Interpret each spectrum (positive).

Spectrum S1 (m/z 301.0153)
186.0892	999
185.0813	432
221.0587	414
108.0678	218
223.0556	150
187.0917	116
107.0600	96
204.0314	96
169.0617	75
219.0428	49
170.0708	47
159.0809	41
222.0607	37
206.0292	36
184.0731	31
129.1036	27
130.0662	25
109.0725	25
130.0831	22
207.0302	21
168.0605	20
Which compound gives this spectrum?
Ranked ion formulas (unconfirmed): C10H10ClN4O3S+, score 0.16. Losses from the precursor: SO3 to 221.0587. RT = 0.8 min

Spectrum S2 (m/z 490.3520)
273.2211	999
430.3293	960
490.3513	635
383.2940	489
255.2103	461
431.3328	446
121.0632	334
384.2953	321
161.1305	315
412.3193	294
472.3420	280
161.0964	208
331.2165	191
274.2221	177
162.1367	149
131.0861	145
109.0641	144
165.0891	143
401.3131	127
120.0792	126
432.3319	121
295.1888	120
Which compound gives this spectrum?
Ion C29H48NO5+, likely [M+H]+ of C29H47NO5; structure open. Likely class: Steroids and steroid derivatives. RT = 3.4 min.
Candidates for C29H47NO5 [M+H]+, with the chance of each: CC(=O)OC1CC(CO)CNC12OC1CC3C4CCC5CC(O)CCC5(C)C4CCC3(C)C1C2C (in silico) 0.15 | CC(=O)OC1CCC2(C)C(CCC3C2CCC2(C)C3CC3OC4(NCC(CO)CC4O)C(C)C32)C1 (in silico) 0.03 | none of these 0.82
Assigned peaks: m/z 109.0641 C7H9O+ | m/z 120.0792 C8H10N+ | m/z 121.0632 C8H9O+ | m/z 131.0861 C10H11+ | m/z 161.0964 C11H13O+ | m/z 255.2103 C19H27+ | m/z 273.2211 C19H29O+ | m/z 295.1888 C17H27O4+ | m/z 383.2940 C26H39O2+ | m/z 412.3193 C27H42NO2+ | m/z 430.3293 C27H44NO3+ | m/z 472.3420 C29H46NO4+ | m/z 490.3513 C29H48NO5+ (precursor)

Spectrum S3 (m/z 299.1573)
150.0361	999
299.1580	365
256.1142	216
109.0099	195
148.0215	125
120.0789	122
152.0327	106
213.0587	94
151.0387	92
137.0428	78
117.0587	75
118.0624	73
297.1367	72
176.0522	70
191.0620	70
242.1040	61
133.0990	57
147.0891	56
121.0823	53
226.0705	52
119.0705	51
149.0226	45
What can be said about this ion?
Ranked ion formulas (unconfirmed): C18H23N2S+, score 0.33. By mass alone: 119.0705 C5H11O3+. RT = 3.8 min

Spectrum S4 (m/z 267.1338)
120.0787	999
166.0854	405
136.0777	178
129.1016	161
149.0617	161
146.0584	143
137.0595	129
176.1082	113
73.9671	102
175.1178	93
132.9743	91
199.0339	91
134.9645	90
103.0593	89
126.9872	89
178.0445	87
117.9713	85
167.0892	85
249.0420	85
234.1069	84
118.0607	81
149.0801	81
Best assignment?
Tentative composition C13H19N2O4+. Likely class: Carboxylic acids and derivatives. RT = 1.0 min.
Assigned peaks: m/z 129.1016 C6H13N2O+ | m/z 137.0595 C8H9O2+ | m/z 146.0584 C9H8NO+ | m/z 149.0801 C6H13O4+ | m/z 166.0854 C9H12NO2+

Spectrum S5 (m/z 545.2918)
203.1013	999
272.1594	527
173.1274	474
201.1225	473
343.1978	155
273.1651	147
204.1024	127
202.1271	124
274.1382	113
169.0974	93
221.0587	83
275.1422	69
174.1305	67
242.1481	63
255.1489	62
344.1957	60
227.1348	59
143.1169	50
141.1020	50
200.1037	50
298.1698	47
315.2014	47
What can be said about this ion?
Ion C23H41N6O9+, likely [M+H]+ of C23H40N6O9; structure open. Likely class: Polypeptides. RT = 0.8 min.
Candidates for C23H40N6O9 [M+H]+, with the chance of each: CC(NC(=O)C(NC(=O)C(N)C(C)O)C(C)C)C(=O)NC(C)C(=O)N1CCCC1C(=O)NC(CO)C(=O)O 0.46 | none of these 0.54
Assigned peaks: m/z 141.1020 C7H13N2O+ | m/z 143.1169 C7H15N2O+ | m/z 169.0974 C8H13N2O2+ | m/z 173.1274 C8H17N2O2+ | m/z 201.1225 C9H17N2O3+ | m/z 203.1013 C8H15N2O4+ | m/z 221.0587 C15H9O2+ | m/z 227.1348 C6H19N4O5+ | m/z 242.1481 C11H20N3O3+ | m/z 255.1489 C16H19N2O+ | m/z 272.1594 C12H22N3O4+ | m/z 274.1382 C11H20N3O5+ | m/z 298.1698 C9H24N5O6+ | m/z 315.2014 C14H27N4O4+

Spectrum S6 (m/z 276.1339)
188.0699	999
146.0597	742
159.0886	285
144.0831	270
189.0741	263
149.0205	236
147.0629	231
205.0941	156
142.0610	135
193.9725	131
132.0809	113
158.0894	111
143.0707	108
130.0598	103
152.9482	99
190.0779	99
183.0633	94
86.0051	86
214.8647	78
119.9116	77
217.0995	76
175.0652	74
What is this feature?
Ion C14H18N3O3+, likely [M+H]+ of C14H17N3O3; structure open. Likely class: Carboxylic acids and derivatives. RT = 2.0 min.
Candidates for C14H17N3O3 [M+H]+, with the chance of each: Alanyl-tryptophan, CC(N)C(=O)NC(Cc1c[nH]c2ccccc12)C(=O)O 0.30 | 2-(3-aminopropanoylamino)-3-(1H-indol-3-yl)propanoic acid, NCCC(=O)NC(Cc1c[nH]c2ccccc12)C(=O)O (in silico) 0.06 | tryptophylalanine, CC(NC(=O)C(N)Cc1c[nH]c2ccccc12)C(=O)O 0.05 | 2-(ethylcarbamoylamino)-3-(1H-indol-3-yl)propanoic acid, CCNC(=O)NC(Cc1c[nH]c2ccccc12)C(=O)O 0.04 | none of these 0.55
Assigned peaks: m/z 130.0598 C4H8N3O2+ | m/z 132.0809 C9H10N+ | m/z 142.0610 C5H8N3O2+ | m/z 143.0707 C7H11O3+ | m/z 146.0597 C9H8NO+ | m/z 188.0699 C11H10NO2+

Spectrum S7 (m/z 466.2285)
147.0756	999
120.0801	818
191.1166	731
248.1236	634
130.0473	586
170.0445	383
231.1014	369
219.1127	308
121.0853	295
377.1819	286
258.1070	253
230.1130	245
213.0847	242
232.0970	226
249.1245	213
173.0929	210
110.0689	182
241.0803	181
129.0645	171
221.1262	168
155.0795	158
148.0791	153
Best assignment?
Ion C21H32N5O7+, likely [M+H]+ of C21H31N5O7; structure open. RT = 0.9 min.
Assigned peaks: m/z 120.0801 C8H10N+ | m/z 129.0645 C5H9N2O2+ | m/z 147.0756 C5H11N2O3+ | m/z 155.0795 C5H9N5O+• | m/z 173.0929 C10H11N3+• | m/z 191.1166 C11H15N2O+ | m/z 219.1127 C12H15N2O2+ | m/z 230.1130 C9H16N3O4+ | m/z 231.1014 C14H15O3+ | m/z 232.0970 C13H14NO3+ | m/z 241.0803 C10H13N2O5+ | m/z 248.1236 C9H18N3O5+ | m/z 258.1070 C10H16N3O5+ | m/z 377.1819 C18H25N4O5+

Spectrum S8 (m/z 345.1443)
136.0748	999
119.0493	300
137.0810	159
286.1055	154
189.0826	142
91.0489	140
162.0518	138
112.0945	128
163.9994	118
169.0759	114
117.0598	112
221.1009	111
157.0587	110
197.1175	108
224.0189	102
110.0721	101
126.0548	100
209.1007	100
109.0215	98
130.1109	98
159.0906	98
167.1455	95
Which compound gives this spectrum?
Tentative composition C18H21N2O5+. RT = 1.2 min.
Candidates for C18H20N2O5 [M+H]+, with the chance of each: Tyr-Tyr, NC(Cc1ccc(O)cc1)C(=O)NC(Cc1ccc(O)cc1)C(=O)O 0.37 | none of these 0.63
Assigned peaks: m/z 91.0489 C2H7N2O2+ | m/z 119.0493 C8H7O+ | m/z 126.0548 C6H8NO2+ | m/z 136.0748 C8H10NO+ | m/z 159.0906 C10H11N2+ | m/z 169.0759 C11H9N2+ | m/z 197.1175 C11H17O3+ | m/z 286.1055 C16H16NO4+

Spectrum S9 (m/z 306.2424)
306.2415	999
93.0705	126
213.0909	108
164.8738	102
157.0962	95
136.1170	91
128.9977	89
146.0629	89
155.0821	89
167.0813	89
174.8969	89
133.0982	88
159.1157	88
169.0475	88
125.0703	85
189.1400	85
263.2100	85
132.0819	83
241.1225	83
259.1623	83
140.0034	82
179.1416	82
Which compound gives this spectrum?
Tentative composition C19H32NO2+. RT = 3.5 min

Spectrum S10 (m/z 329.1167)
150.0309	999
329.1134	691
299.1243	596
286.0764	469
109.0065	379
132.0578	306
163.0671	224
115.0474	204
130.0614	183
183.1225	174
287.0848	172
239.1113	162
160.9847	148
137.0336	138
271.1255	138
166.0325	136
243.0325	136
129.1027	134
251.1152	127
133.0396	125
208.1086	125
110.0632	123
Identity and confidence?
By mass alone: 129.1027 C6H13N2O+. RT = 3.1 min

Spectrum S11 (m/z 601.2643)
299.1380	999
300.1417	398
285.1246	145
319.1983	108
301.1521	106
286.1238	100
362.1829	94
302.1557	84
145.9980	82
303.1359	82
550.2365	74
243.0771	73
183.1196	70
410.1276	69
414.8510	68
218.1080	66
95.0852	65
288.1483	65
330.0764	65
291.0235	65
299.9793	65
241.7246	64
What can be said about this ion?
Tentative composition C33H37N4O7+. Likely class: Tetrapyrroles and derivatives. RT = 4.0 min.
Assigned peaks: m/z 95.0852 C7H11+ | m/z 243.0771 C13H11N2O3+ | m/z 286.1238 C20H16NO+ | m/z 288.1483 C19H18N3+ | m/z 291.0235 C12H7N2O7+ | m/z 299.1380 C17H19N2O3+ | m/z 301.1521 C17H21N2O3+ | m/z 303.1359 C21H19O2+ | m/z 330.0764 C20H12NO4+

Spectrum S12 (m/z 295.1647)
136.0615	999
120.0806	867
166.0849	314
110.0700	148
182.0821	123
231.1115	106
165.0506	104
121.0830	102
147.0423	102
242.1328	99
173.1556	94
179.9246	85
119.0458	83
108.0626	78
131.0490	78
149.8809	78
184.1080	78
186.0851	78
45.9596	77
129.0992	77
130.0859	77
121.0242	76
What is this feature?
Ion C15H23N2O4+, likely [M+H]+ of C15H22N2O4; structure open. RT = 1.2 min.
Assigned peaks: m/z 119.0458 C3H7N2O3+ | m/z 120.0806 C8H10N+ | m/z 121.0242 C2H5N2O4+ | m/z 130.0859 C6H12NO2+ | m/z 131.0490 C9H7O+ | m/z 136.0615 C7H8N2O+• | m/z 166.0849 C9H12NO2+ | m/z 182.0821 C12H10N2+• | m/z 231.1115 C13H15N2O2+

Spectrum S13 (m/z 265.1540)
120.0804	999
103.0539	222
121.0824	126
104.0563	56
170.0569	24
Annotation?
[M+H]+ of C14H20N2O3; probably Phenylalanylvaline, CC(C)C(NC(=O)C(N)Cc1ccccc1)C(=O)O or a near isomer. Likely class: Carboxylic acids and derivatives. RT = 1.6 min.
Candidates for C14H20N2O3 [M+H]+, with the chance of each: Phenylalanylvaline, CC(C)C(NC(=O)C(N)Cc1ccccc1)C(=O)O 0.74 | none of these 0.26
Assigned peaks: m/z 103.0539 C8H7+ | m/z 120.0804 C8H10N+

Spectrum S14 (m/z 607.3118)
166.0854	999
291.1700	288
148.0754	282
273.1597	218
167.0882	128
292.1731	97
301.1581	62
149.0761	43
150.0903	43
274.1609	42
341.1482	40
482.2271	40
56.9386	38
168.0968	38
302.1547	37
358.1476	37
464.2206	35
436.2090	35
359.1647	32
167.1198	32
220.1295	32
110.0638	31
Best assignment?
Tentative composition C33H43N4O7+. Likely class: Tetrapyrroles and derivatives. RT = 3.6 min.
Assigned peaks: m/z 148.0754 C9H10NO+ | m/z 150.0903 C9H12NO+ | m/z 166.0854 C9H12NO2+ | m/z 273.1597 C16H21N2O2+ | m/z 291.1700 C16H23N2O3+ | m/z 301.1581 C22H21O+ | m/z 341.1482 C19H21N2O4+ | m/z 482.2271 C26H32N3O6+

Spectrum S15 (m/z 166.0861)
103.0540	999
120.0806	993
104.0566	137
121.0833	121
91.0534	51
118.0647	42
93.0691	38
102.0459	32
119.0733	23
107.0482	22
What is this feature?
[M+H]+ of C9H11NO2; best candidate, uncertain: Phenylalanine, NC(Cc1ccccc1)C(=O)O. RT = 0.5 min.
Candidates for C9H11NO2 [M+H]+, with the chance of each: Phenylalanine, NC(Cc1ccccc1)C(=O)O 0.67 | none of these 0.33
Assigned peaks: m/z 91.0534 C7H7+ | m/z 103.0540 C8H7+ | m/z 118.0647 C8H8N+ | m/z 120.0806 C8H10N+

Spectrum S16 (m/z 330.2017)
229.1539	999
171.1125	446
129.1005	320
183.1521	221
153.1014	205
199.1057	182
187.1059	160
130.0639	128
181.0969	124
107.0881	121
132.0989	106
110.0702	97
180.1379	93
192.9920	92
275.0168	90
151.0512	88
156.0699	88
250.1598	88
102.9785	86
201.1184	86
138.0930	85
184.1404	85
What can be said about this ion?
Tentative composition C15H28N3O5+. RT = 1.6 min.
Candidates for C15H27N3O5 [M+H]+, with the chance of each: Thr-Pro-Leu, CC(C)CC(NC(=O)C1CCCN1C(=O)C(N)C(C)O)C(=O)O 0.23 | Thr-Pro-Ile, CCC(C)C(NC(=O)C1CCCN1C(=O)C(N)C(C)O)C(=O)O 0.13 | none of these 0.64
Assigned peaks: m/z 110.0702 C5H8N3+ | m/z 130.0639 C9H8N+ | m/z 153.1014 C8H13N2O+ | m/z 171.1125 C8H15N2O2+ | m/z 180.1379 C11H18NO+ | m/z 181.0969 C9H13N2O2+ | m/z 187.1059 C8H15N2O3+ | m/z 199.1057 C9H15N2O3+ | m/z 229.1539 C11H21N2O3+

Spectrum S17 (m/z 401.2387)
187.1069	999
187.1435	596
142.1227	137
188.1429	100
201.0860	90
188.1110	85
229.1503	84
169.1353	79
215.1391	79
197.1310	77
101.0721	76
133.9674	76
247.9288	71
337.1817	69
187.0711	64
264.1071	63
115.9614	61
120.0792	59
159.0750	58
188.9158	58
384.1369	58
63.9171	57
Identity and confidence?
Ion C18H33N4O6+, likely [M+H]+ of C18H32N4O6; structure open. RT = 1.5 min.
Assigned peaks: m/z 120.0792 C8H10N+ | m/z 142.1227 C8H16NO+ | m/z 159.0750 C6H11N2O3+ | m/z 187.0711 C7H11N2O4+ | m/z 187.1069 C8H15N2O3+ | m/z 187.1435 C9H19N2O2+ | m/z 188.1429 C13H18N+ | m/z 197.1310 C15H17+ | m/z 201.0860 C8H13N2O4+ | m/z 215.1391 C10H19N2O3+

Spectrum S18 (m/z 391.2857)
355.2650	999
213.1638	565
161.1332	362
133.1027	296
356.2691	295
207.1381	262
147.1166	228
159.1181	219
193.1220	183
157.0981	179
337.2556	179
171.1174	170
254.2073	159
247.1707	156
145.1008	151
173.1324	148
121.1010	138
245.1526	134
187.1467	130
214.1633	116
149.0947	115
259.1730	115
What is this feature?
Losses from the precursor: 2 H2O to 355.2650, 3 H2O to 337.2556. By mass alone: 173.1324 C13H17+, 171.1174 C13H15+, 147.1166 C11H15+, 145.1008 C11H13+, 121.1010 C9H13+. RT = 4.2 min

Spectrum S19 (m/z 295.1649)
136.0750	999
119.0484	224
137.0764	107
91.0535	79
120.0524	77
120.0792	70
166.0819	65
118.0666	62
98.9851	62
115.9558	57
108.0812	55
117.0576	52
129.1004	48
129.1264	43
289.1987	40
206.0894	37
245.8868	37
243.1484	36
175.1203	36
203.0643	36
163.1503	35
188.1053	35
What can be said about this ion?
Tentatively H-Tyr-Leu-OH, CC(C)CC(NC(=O)C(N)Cc1ccc(O)cc1)C(=O)O or a related isomer (C15H22N2O4, [M+H]+). Likely class: Carboxylic acids and derivatives. RT = 1.7 min.
Assigned peaks: m/z 91.0535 C7H7+ | m/z 108.0812 C7H10N+ | m/z 119.0484 C8H7O+ | m/z 120.0792 C8H10N+ | m/z 129.1264 C8H17O+ | m/z 136.0750 C8H10NO+

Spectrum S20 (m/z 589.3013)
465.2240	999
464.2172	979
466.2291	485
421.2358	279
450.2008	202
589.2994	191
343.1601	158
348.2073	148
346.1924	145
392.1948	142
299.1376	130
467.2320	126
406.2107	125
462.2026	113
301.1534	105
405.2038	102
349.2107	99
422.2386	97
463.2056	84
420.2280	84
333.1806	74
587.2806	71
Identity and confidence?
Ion C33H41N4O6+, likely [M+H]+ of C33H40N4O6; structure open. Likely class: Tetrapyrroles and derivatives. RT = 3.3 min.
Candidates for C33H40N4O6 [M+H]+, with the chance of each: CC=C1C(=CC2=NC(=Cc3[nH]c(CC4NC(=O)C(CC)=C4C)c(C)c3CCC(=O)O)C(CCC(=O)O)=C2C)NC(=O)C1C (in silico) 0.13 | none of these 0.87
Assigned peaks: m/z 299.1376 C17H19N2O3+ | m/z 301.1534 C17H21N2O3+ | m/z 333.1806 C18H25N2O4+ | m/z 343.1601 C14H23N4O6+ | m/z 346.1924 C22H24N3O+ | m/z 348.2073 C22H26N3O+ | m/z 349.2107 C19H29N2O4+ | m/z 392.1948 C23H26N3O3+ | m/z 405.2038 C26H29O4+ | m/z 406.2107 C24H28N3O3+ | m/z 450.2008 C25H28N3O5+ | m/z 465.2240 C28H33O6+ | m/z 589.2994 C33H41N4O6+ (precursor)

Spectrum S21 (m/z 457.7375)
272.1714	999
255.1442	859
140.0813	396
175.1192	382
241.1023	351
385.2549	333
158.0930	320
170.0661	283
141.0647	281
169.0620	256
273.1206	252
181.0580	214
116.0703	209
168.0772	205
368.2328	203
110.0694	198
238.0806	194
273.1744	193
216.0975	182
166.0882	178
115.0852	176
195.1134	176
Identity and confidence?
By mass alone: 116.0703 C5H10NO2+, 115.0852 C5H11N2O+. RT = 1.6 min

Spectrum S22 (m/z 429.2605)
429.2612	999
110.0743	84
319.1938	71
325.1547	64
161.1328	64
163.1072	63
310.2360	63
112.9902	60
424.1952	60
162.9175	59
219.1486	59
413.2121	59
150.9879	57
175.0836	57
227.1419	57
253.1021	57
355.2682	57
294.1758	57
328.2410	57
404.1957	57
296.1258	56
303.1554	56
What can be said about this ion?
Tentative composition C24H38NaO5+. A better scan would help confirm this. RT = 3.7 min

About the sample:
Organism or sample type: Homo sapiens
Mass spectrometer: maXis
Preparation in this study: C18 reversed-phase LC-MS/MS, positive polarity, maXis instrument.
Clinical group: inflammatory bowel disease
Material: stool
Method: C18 LC-MS/MS, positive mode, maXis
Study: IBD Biobank Stool Samples - C18-LC-MS/MS Positive Polarity
Repository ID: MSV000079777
